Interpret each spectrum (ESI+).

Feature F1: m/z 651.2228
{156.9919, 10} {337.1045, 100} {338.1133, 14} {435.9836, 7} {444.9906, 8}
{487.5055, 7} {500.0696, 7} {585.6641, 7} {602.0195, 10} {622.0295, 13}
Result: Best ion formula, uncertain: C36H36NaO10+. Another ion of the same compound would help confirm this. tR 2.7 min.
Annotated peaks: m/z 337.1045 C18H18NaO5+

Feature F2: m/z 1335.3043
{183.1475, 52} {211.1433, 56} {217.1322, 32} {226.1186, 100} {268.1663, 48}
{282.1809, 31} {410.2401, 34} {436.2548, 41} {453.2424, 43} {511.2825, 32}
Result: No confident formula. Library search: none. tR 5.0 min.

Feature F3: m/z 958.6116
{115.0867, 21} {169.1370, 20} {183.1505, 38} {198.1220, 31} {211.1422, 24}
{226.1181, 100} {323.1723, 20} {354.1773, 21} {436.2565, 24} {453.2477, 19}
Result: Low-mass fragments fit 115.0867 C5H11N2O+. No confident formula. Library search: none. tR 5.2 min.

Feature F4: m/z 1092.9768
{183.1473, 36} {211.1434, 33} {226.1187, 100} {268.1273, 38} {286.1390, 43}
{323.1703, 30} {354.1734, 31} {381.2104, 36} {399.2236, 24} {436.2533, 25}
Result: No confident formula. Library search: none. tR 5.2 min.

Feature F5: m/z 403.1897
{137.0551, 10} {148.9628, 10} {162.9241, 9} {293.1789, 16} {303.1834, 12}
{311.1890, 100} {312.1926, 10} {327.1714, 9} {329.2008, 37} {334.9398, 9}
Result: Formula candidates: C18H31N2O6S+ (score 0.15, explains 75%). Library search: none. tR 7.5 min.

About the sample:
Organism or sample type: Homo sapiens
Instrument: maXis
Method: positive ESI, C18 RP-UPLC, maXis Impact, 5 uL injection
Extract: methanol-water (4:1)
Material: breast milk
Clinical group: healthy
